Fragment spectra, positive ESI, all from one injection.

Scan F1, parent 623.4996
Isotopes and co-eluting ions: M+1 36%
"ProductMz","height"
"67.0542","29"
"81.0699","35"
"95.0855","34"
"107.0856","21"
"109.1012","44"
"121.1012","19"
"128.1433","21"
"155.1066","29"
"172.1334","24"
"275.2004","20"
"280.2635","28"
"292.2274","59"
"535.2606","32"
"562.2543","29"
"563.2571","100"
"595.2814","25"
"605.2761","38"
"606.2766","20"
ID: Low-mass fragments fit 172.1334 C9H18NO2+, 155.1066 C9H15O2+, 128.1433 C8H18N+, 121.1012 C9H13+, 109.1012 C8H13+, 107.0856 C8H11+, 95.0855 C7H11+, 81.0699 C6H9+, 67.0542 C5H7+. No formula scored well. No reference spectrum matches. Observed at 4.9 min. Energy setting: 30.

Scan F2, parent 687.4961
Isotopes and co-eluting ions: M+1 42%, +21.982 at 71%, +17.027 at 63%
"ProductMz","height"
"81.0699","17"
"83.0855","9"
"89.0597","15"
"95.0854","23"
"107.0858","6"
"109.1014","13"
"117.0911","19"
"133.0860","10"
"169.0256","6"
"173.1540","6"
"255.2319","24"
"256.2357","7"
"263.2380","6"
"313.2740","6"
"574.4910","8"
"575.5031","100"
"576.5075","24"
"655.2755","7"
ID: C38H72O8P+; most likely C38H71O8P as [M+H]+. No structure assigned. (p = 0.81). Observed at 4.9 min. Energy setting: 30.
Peaks:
  m/z 575.5031 C37H67O4+
  m/z 313.2740 C19H37O3+
  m/z 263.2380 C18H31O+
  m/z 255.2319 C16H31O2+
  m/z 173.1540 C10H21O2+
  m/z 169.0256 C4H10O5P+
  m/z 117.0911 C6H13O2+
  m/z 109.1014 C8H13+
  m/z 107.0858 C8H11+
  m/z 95.0854 C7H11+
  m/z 83.0855 C6H11+
  m/z 81.0699 C6H9+
Structure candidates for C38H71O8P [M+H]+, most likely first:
  CCCCCC=CCC=CCCCCCCCC(=O)OC(COC(=O)CCCCCCCCCCCCCCC)COP(=O)(O)OC: 0.21
  CCCCCCCC=CCCCCCCCC(=O)OCC(COP(=O)(O)OC)OC(=O)CCCCCCCC=CCCCCCCC: 0.05
  other: 0.74

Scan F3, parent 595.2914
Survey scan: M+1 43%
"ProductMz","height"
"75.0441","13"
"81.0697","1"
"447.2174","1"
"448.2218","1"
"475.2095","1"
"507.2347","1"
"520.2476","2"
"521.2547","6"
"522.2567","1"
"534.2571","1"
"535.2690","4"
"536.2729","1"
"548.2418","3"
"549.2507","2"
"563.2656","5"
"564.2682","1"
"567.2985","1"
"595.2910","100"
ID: Tentative composition C35H39N4O5+. Likely class: Tetrapyrroles and derivatives. (p = 0.71). Observed at 4.9 min. Energy setting: 30.
Peaks:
  m/z 595.2910 precursor
  m/z 567.2985 C34H39N4O4+
  m/z 563.2656 C34H35N4O4+
  m/z 549.2507 C33H33N4O4+
  m/z 535.2690 C33H35N4O3+
  m/z 521.2547 C32H33N4O3+
  m/z 520.2476 C34H34NO4+
  m/z 448.2218 C26H30N3O4+
  m/z 81.0697 C6H9+
  m/z 75.0441 C3H7O2+
Structure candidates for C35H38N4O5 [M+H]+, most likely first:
  COC=Cc1c(C)c2cc3nc(cc4nc(cc5cc(C)c(cc1[nH]2)[nH]5)C(C)=C4CCC(=O)OC)C(CCC(=O)OC)=C3C: 0.09
  COC=Cc1c(C)c2cc3cc(C)c(cc4nc(cc5nc(cc1[nH]2)C(C)=C5CCC(=O)OC)C(CCC(=O)OC)=C4C)[nH]3: 0.08
  C=Cc1c(C)c2cc3[nH]c(cc4nc(cc5nc(cc1[nH]2)C(C)=C5CCC(=O)O)C(CCC(=O)O)=C4C)c(C)c3C(C)OC: 0.06
  other: 0.77

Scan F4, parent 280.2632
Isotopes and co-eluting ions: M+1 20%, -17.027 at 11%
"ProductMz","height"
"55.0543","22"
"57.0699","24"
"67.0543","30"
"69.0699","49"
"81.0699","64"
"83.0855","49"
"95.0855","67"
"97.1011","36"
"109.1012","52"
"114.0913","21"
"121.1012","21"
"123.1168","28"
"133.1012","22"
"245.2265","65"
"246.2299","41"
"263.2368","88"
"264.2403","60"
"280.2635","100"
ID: Tentatively the lipid FA 18:2 amide (C18H33NO, [M+H]+). (p = 0.51). Observed at 4.9 min. Energy setting: 30.
Peaks:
  m/z 280.2635 precursor
  m/z 263.2368 C18H31O+
  m/z 245.2265 C18H29+
  m/z 133.1012 C10H13+
  m/z 123.1168 C9H15+
  m/z 121.1012 C9H13+
  m/z 114.0913 C6H12NO+
  m/z 109.1012 C8H13+
  m/z 97.1011 C7H13+
  m/z 95.0855 C7H11+
  m/z 83.0855 C6H11+
  m/z 81.0699 C6H9+
  m/z 69.0699 C5H9+
  m/z 67.0543 C5H7+
  m/z 57.0699 C4H9+
  m/z 55.0543 C4H7+

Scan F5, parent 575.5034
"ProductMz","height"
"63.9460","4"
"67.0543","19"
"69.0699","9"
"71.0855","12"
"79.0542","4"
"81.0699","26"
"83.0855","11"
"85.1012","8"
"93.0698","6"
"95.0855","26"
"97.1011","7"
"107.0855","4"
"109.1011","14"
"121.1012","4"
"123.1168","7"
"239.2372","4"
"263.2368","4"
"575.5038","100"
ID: Tentative composition C37H67O4+. The call may need more than this one scan. (p = 0.65) The spectrum may be mixed. Observed at 5.0 min. Energy setting: 30.
Peaks:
  m/z 575.5038 precursor
  m/z 263.2368 C18H31O+
  m/z 239.2372 C16H31O+
  m/z 123.1168 C9H15+
  m/z 121.1012 C9H13+
  m/z 109.1011 C8H13+
  m/z 107.0855 C8H11+
  m/z 97.1011 C7H13+
  m/z 95.0855 C7H11+
  m/z 93.0698 C7H9+
  m/z 85.1012 C6H13+
  m/z 83.0855 C6H11+
  m/z 81.0699 C6H9+
  m/z 79.0542 C6H7+
  m/z 71.0855 C5H11+
  m/z 69.0699 C5H9+
  m/z 67.0543 C5H7+

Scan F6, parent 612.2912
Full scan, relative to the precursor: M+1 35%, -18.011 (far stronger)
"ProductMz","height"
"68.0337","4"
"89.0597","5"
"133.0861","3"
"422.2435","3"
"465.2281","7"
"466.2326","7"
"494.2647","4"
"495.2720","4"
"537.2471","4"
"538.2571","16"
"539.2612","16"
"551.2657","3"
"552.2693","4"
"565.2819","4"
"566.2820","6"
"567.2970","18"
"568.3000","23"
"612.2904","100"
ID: Tentative composition C35H39N4O6+. What was isolated is the M+1 isotope of that ion. Observed at 5.0 min. Energy setting: 30.

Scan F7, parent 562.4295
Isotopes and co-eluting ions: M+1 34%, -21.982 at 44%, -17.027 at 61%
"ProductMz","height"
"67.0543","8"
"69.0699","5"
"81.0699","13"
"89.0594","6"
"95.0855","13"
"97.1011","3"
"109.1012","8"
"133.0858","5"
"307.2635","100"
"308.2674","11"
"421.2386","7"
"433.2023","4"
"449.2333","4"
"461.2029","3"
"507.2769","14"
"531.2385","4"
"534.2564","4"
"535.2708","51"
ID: Tentative composition C28H61NNaO8+. This ion alone may not settle the call. (p = 0.89). Observed at 5.0 min. Energy setting: 30.
Peaks:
  m/z 307.2635 C20H35O2+
  m/z 109.1012 C8H13+
  m/z 95.0855 C7H11+
  m/z 81.0699 C6H9+
  m/z 69.0699 C5H9+
  m/z 67.0543 C5H7+

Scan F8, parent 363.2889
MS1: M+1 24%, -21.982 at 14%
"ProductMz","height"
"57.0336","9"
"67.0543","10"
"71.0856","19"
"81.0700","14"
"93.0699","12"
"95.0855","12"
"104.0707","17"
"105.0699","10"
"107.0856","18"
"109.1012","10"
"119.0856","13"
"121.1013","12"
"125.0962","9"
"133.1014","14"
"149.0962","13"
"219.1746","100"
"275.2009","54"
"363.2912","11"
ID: Tentative composition C23H39O3+. This ion alone may not settle the call. (p = 0.61). Observed at 5.1 min. Energy setting: 30.
Peaks:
  m/z 363.2912 precursor
  m/z 275.2009 C18H27O2+
  m/z 219.1746 C15H23O+
  m/z 149.0962 C10H13O+
  m/z 133.1014 C10H13+
  m/z 125.0962 C8H13O+
  m/z 121.1013 C9H13+
  m/z 119.0856 C9H11+
  m/z 109.1012 C8H13+
  m/z 107.0856 C8H11+
  m/z 105.0699 C8H9+
  m/z 95.0855 C7H11+
  m/z 93.0699 C7H9+
  m/z 81.0700 C6H9+
  m/z 71.0856 C5H11+
  m/z 67.0543 C5H7+
  m/z 57.0336 C3H5O+

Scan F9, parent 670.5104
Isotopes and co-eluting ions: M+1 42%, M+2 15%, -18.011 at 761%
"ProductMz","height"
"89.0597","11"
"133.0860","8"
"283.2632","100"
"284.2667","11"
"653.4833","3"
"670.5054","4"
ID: [M+NH4]+ of C34H68O11; probably CCCCCCCCCCCCCCCC(=O)OCCOCCOCCOCCOCCOCCOCCOCCOCCO or a near isomer. Likely class: Fatty Acyls. (p = 0.71). Observed at 5.1 min. Energy setting: 30.
Peaks:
  m/z 670.5054 precursor
  m/z 283.2632 C18H35O2+
  m/z 133.0860 C6H13O3+
  m/z 89.0597 C4H9O2+
Structure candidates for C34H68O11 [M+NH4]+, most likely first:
  CCCCCCCCCCCCCCCC(=O)OCCOCCOCCOCCOCCOCCOCCOCCOCCO: 0.71
  other: 0.29

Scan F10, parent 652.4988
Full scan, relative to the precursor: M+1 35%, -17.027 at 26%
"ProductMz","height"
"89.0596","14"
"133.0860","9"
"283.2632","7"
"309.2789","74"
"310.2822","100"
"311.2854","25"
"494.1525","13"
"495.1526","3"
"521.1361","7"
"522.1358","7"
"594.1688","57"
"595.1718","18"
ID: Ion formula C34H70NO10+; adduct and structure open. This scan alone may not settle the call. Much of the strong signal is not assigned to this ion. Observed at 5.1 min. Energy setting: 30.

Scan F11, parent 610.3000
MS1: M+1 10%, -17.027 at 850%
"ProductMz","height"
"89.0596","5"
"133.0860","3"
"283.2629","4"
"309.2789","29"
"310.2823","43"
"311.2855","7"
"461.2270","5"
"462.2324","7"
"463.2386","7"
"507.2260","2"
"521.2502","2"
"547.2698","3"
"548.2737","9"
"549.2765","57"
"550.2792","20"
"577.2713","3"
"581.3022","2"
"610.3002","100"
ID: Low-mass fragments fit 133.0860 C6H13O3+, 89.0596 C4H9O2+. No formula scored well. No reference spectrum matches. Observed at 5.1 min. Energy setting: 30.

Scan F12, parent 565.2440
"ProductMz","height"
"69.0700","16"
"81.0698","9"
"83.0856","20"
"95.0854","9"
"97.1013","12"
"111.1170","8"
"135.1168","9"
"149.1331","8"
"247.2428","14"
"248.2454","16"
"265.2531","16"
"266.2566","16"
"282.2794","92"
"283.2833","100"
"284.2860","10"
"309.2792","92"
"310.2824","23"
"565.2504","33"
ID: Low-mass fragments fit 135.1168 C10H15+, 111.1170 C8H15+, 97.1013 C7H13+, 95.0854 C7H11+, 83.0856 C6H11+, 81.0698 C6H9+, 69.0700 C5H9+. No formula scored well. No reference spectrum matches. The spectrum may be mixed. Observed at 5.2 min. Energy setting: 30.

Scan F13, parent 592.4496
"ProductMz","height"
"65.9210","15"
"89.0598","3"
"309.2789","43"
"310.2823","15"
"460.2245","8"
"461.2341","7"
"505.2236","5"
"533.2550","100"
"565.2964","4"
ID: Tentative composition C32H63O9+. What was isolated is the M+1 isotope of that ion. The spectrum may be mixed. Observed at 5.2 min. Energy setting: 30.

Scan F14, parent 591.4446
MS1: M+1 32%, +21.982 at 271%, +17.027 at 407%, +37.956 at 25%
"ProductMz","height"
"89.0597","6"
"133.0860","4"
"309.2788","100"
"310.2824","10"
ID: C32H63O9+; most likely C32H62O9 as [M+H]+. No structure assigned. (p = 0.74). Observed at 5.2 min. Energy setting: 30.
Peaks:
  m/z 309.2788 C20H37O2+
Structure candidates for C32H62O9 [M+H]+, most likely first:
  CCCCCCCCC=CCCCCCCCC(=O)OCCOCCOCCOCCOCCOCCOCCO (in silico): 0.20
  other: 0.80

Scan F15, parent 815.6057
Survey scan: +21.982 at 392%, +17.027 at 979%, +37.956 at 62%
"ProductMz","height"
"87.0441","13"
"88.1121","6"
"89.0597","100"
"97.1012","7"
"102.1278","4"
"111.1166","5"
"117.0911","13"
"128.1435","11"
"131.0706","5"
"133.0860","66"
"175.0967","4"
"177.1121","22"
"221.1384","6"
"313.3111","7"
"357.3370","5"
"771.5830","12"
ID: Tentative composition C42H87O14+. This ion alone may not settle the call. (p = 0.81). Observed at 5.2 min. Energy setting: 30.
Peaks:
  m/z 771.5830 C40H83O13+
  m/z 357.3370 C22H45O3+
  m/z 313.3111 C20H41O2+
  m/z 221.1384 C10H21O5+
  m/z 177.1121 C8H17O4+
  m/z 133.0860 C6H13O3+
  m/z 131.0706 C6H11O3+
  m/z 117.0911 C6H13O2+
  m/z 111.1166 C8H15+
  m/z 97.1012 C7H13+
  m/z 89.0597 C4H9O2+
  m/z 87.0441 C4H7O2+

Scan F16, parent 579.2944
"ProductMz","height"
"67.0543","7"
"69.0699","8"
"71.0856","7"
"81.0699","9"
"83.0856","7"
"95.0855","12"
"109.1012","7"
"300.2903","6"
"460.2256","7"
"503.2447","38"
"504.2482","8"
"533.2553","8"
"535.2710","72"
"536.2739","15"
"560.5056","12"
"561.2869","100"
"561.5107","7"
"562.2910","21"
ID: Ranked ion formulas (unconfirmed): C34H43O8+ (73% of fragment height). Under C34H43O8+: peaks explained: 561.2869 C34H41O7+, 535.2710 C32H39O7+, 533.2553 C32H37O7+, 503.2447 C31H35O6+, 109.1012 C8H13+, 95.0855 C7H11+, 83.0856 C6H11+, 81.0699 C6H9+, 71.0856 C5H11+, 69.0699 C5H9+, 67.0543 C5H7+. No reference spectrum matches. The spectrum may be mixed. Observed at 5.3 min. Energy setting: 30.

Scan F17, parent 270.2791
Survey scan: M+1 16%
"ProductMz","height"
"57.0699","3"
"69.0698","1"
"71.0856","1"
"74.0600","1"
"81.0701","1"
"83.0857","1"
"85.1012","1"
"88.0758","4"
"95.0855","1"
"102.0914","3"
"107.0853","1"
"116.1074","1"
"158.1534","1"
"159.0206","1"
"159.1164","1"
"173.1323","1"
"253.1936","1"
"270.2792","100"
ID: Tentatively Heptadecanamide, CCCCCCCCCCCCCCCCC(N)=O or a related isomer (C17H35NO, [M+H]+). Likely class: Fatty Acyls. (p = 0.55). Observed at 5.3 min. Energy setting: 30.
Peaks:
  m/z 270.2792 precursor
  m/z 158.1534 C9H20NO+
  m/z 116.1074 C6H14NO+
  m/z 107.0853 C8H11+
  m/z 102.0914 C5H12NO+
  m/z 95.0855 C7H11+
  m/z 88.0758 C4H10NO+
  m/z 85.1012 C6H13+
  m/z 83.0857 C6H11+
  m/z 81.0701 C6H9+
  m/z 74.0600 C3H8NO+
  m/z 71.0856 C5H11+
  m/z 69.0698 C5H9+
  m/z 57.0699 C4H9+
Structure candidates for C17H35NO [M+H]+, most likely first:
  Heptadecanamide, CCCCCCCCCCCCCCCCC(N)=O: 0.55
  other: 0.45

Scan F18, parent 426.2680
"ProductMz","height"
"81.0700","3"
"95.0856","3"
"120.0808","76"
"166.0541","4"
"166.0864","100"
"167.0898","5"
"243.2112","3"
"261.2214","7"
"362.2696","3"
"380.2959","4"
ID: Low-mass fragments fit 166.0864 C9H12NO2+, 120.0808 C8H10N+. No formula scored well. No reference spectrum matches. The spectrum may be mixed. Observed at 5.3 min. Energy setting: 30.

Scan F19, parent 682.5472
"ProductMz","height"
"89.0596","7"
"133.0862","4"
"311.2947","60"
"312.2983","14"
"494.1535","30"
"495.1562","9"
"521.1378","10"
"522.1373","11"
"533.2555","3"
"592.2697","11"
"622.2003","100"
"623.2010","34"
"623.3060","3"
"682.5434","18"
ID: Tentative composition C36H76NO10+. This ion alone may not settle the call. Much of the strong signal is not assigned to this ion. The spectrum may be mixed. Observed at 5.3 min. Energy setting: 30.

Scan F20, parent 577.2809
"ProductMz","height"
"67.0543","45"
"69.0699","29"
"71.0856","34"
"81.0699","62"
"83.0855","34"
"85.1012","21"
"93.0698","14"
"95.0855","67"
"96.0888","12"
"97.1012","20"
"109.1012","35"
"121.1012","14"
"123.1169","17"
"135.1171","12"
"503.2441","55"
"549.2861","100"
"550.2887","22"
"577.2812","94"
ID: Precursor loses CO to 549.2861. Low-mass fragments fit 135.1171 C10H15+, 123.1169 C9H15+, 121.1012 C9H13+, 109.1012 C8H13+, 97.1012 C7H13+, 95.0855 C7H11+, 93.0698 C7H9+, 85.1012 C6H13+, 83.0855 C6H11+, 81.0699 C6H9+, 71.0856 C5H11+, 69.0699 C5H9+, 67.0543 C5H7+. Ranked ion formulas (unconfirmed): C22H45N2O15+ (86% of fragment height); C34H41O8+ (86% of fragment height). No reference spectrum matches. The spectrum may be mixed. Observed at 5.3 min. Energy setting: 30.

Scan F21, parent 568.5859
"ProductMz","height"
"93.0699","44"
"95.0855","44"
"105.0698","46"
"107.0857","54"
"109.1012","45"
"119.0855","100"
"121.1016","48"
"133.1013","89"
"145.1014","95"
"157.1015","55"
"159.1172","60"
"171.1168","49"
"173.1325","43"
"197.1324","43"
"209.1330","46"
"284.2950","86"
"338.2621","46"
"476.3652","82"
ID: Low-mass fragments fit 173.1325 C13H17+, 171.1168 C13H15+, 159.1172 C12H15+, 157.1015 C12H13+, 145.1014 C11H13+, 133.1013 C10H13+, 121.1016 C9H13+, 119.0855 C9H11+, 109.1012 C8H13+, 107.0857 C8H11+, 105.0698 C8H9+, 95.0855 C7H11+, 93.0699 C7H9+. No formula scored well. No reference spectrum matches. The spectrum may be mixed. Observed at 5.4 min. Energy setting: 30.

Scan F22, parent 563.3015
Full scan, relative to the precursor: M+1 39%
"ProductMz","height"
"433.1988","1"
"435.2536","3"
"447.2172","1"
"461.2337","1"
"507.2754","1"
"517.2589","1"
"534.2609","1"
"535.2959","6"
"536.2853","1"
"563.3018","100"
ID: Precursor loses C2H6O to 517.2589. Ranked ion formulas (unconfirmed): C35H39N4O3+ (84% of fragment height). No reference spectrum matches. Observed at 5.4 min. Energy setting: 30.

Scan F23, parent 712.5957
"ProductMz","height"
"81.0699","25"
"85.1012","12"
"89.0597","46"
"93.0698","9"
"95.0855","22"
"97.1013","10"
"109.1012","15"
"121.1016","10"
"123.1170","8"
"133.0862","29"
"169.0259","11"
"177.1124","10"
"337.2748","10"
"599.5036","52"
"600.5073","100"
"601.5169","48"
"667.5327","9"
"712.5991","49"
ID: Low-mass fragments fit 133.0862 C6H13O3+, 123.1170 C9H15+, 121.1016 C9H13+, 109.1012 C8H13+, 97.1013 C7H13+, 95.0855 C7H11+, 93.0698 C7H9+, 89.0597 C4H9O2+, 85.1012 C6H13+, 81.0699 C6H9+. No formula scored well. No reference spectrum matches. The spectrum may be mixed. Observed at 5.5 min. Energy setting: 30.

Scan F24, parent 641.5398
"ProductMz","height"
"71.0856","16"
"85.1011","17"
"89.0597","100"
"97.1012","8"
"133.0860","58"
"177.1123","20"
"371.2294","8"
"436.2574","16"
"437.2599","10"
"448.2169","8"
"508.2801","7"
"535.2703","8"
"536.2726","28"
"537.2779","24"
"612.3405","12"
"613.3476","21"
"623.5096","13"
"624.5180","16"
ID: Tentatively CCCCCCCCCCCCCCCCCCOCCOCCOCCOCCOCCOCCOCCOCCO or a related isomer (C34H70O9, [M+NH4]+). Likely class: Organooxygen compounds. What was isolated is the M+1 isotope of that ion. (p = 0.56) The spectrum may be mixed. Observed at 5.5 min. Energy setting: 30.

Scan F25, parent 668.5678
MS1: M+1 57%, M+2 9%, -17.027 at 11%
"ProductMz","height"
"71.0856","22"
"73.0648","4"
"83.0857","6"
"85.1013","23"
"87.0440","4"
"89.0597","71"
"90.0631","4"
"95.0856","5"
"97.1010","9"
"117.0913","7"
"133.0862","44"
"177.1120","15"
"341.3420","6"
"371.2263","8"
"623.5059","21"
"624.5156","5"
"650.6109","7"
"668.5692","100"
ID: C36H78NO9+; most likely C36H74O9 as [M+NH4]+. No structure assigned. (p = 0.80). Observed at 5.5 min. Energy setting: 30.
Peaks:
  m/z 668.5692 precursor
  m/z 371.2263 C16H35O9+
  m/z 341.3420 C22H45O2+
  m/z 117.0913 C6H13O2+
  m/z 97.1010 C7H13+
  m/z 95.0856 C7H11+
  m/z 87.0440 C4H7O2+
  m/z 85.1013 C6H13+
  m/z 83.0857 C6H11+
  m/z 73.0648 C4H9O+
  m/z 71.0856 C5H11+
Structure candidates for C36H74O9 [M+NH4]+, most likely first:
  CCCCCCCCCCOCCOCCOCCOCCOCCOCCOCCOCCOCCCCCCCCCC: 0.26
  CCCCCCCCCCCCCCCCCCCCOCCOCCOCCOCCOCCOCCOCCOCCO (in silico): 0.07
  other: 0.67

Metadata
Organism or sample type: Medicago sativa (alfalfa silage)
MS platform: Thermo Orbitrap Exploris 120
Material: alfalfa silage
Treatment: no inoculation (water spray control)
Method: positive mode
Sample metadata: factor: No inoculation; sample source: CK Silage; chromatography: Reversed phase; Phenomenex Kinetex HILIC (50 x 2.1 mm, 2.6 μm)
Title: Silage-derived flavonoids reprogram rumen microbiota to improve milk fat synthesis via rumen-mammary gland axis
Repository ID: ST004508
